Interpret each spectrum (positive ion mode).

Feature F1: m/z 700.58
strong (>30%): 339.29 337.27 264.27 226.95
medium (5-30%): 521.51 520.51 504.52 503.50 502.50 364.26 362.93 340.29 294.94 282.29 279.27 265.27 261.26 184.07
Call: The ion is C40H78NO8+. This scan alone may not settle the call. RT 9.9 min.

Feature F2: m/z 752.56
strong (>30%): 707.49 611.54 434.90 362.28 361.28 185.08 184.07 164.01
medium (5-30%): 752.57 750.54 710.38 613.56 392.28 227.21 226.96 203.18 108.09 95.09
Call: Tentative composition C43H79NO7P+. RT 9.9 min.

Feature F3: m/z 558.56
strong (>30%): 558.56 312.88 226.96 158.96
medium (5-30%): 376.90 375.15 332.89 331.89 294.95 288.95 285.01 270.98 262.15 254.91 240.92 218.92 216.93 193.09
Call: Likely inorganic or metal-containing ion. RT 9.9 min.

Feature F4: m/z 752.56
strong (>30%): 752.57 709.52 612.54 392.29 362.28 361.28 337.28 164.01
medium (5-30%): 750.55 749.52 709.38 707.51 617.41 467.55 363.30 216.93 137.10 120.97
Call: Tentative composition C43H79NO7P+. This scan alone may not settle the call. RT 9.9 min.

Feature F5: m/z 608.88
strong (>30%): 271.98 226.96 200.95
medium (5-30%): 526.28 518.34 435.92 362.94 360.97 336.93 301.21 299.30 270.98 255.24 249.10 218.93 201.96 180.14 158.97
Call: Likely inorganic or metal-containing ion. RT 10.0 min.

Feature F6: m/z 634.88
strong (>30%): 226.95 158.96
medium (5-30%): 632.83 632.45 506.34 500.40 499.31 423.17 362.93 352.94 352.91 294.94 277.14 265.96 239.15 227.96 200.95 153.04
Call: Likely inorganic or metal-containing ion. RT 10.0 min.

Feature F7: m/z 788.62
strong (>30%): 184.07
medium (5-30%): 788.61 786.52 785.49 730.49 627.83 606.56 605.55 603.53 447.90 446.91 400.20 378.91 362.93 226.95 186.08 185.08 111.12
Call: Ion C44H87NO8P+, likely [M+H]+ of C44H86NO8P; structure open. Class: Glycerophospholipids. RT 10.0 min.

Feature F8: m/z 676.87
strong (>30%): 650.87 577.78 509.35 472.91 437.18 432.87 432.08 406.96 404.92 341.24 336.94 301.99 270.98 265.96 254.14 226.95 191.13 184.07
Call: Likely inorganic or metal-containing ion. RT 10.0 min.

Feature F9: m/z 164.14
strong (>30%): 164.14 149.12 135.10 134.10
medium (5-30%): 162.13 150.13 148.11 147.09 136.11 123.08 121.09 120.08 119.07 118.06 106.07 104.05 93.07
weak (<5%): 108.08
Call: Ion C11H18N+, likely [M+H]+ of C11H17N; structure open. RT 10.0 min.

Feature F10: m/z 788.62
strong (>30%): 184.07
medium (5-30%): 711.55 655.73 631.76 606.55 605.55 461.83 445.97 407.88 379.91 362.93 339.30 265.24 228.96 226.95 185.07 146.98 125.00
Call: Tentative composition C44H87NO8P+. RT 10.2 min.

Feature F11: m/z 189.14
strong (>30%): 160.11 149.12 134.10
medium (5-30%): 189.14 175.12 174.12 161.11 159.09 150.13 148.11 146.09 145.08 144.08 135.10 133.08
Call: The ion is C12H17N2+. RT 10.2 min.

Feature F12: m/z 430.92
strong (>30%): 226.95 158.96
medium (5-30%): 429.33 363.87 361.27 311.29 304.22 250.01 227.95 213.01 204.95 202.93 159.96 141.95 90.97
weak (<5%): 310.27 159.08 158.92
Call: Likely inorganic or metal-containing ion. RT 10.3 min.

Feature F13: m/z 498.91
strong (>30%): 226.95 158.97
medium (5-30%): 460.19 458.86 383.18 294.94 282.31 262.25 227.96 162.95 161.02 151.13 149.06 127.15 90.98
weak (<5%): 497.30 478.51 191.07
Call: Likely inorganic or metal-containing ion. RT 10.3 min.

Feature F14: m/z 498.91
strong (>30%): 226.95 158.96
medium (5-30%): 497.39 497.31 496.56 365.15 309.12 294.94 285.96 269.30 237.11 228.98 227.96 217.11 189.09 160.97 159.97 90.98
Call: Likely inorganic or metal-containing ion. RT 10.3 min.

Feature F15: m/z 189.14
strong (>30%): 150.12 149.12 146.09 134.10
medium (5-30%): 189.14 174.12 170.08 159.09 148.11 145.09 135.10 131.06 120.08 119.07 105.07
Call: The ion is C12H17N2+. This scan alone may not settle the call. RT 10.3 min.

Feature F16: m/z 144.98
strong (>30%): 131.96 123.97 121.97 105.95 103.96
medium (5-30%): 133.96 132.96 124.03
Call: Likely inorganic or metal-containing ion. RT 10.4 min.

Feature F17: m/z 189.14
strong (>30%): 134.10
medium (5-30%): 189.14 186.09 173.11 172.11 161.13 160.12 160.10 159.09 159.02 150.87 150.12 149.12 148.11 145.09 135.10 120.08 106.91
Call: The ion is C12H17N2+. This scan alone may not settle the call. RT 10.4 min.

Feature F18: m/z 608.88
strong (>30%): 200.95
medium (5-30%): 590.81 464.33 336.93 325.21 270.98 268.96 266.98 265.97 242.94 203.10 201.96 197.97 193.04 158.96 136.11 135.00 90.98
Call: Likely inorganic or metal-containing ion. RT 10.4 min.

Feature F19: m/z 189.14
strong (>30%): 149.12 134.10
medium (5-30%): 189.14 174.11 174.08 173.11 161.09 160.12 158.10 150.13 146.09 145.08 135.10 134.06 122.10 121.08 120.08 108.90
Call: The ion is C12H17N2+. This scan alone may not settle the call. RT 10.4 min.

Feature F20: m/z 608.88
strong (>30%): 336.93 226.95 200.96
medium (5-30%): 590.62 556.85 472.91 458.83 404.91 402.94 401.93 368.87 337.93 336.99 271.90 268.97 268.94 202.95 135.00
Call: Likely inorganic or metal-containing ion. RT 10.5 min.

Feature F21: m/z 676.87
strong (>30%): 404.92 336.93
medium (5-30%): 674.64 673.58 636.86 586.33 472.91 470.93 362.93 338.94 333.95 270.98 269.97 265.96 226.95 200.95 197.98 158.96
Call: Likely inorganic or metal-containing ion. RT 10.5 min.

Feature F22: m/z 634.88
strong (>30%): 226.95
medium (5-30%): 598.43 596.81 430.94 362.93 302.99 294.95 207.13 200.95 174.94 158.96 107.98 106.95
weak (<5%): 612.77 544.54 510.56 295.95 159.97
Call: Likely inorganic or metal-containing ion. RT 10.5 min.

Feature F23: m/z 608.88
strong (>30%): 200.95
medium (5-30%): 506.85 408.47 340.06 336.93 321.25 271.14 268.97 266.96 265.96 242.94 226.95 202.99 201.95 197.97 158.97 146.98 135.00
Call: Likely inorganic or metal-containing ion. RT 10.6 min.

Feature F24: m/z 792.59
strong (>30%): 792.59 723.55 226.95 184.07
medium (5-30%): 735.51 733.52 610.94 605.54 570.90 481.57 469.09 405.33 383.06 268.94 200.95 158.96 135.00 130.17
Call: Tentative composition C46H83NO7P+. This ion alone may not settle the call. RT 10.6 min.

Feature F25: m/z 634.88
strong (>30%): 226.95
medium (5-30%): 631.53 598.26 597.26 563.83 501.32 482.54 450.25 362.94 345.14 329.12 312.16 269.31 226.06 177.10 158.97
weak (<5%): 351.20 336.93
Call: Likely inorganic or metal-containing ion. This scan alone may not settle the call. RT 10.6 min.

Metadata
Species: Homo sapiens
Instrument: maXis
Clinical group: cystic fibrosis
Extract: ethyl acetate then methanol
Material: sputum
Method: maXis qTOF, positive mode
Data set: 4y longitudinal
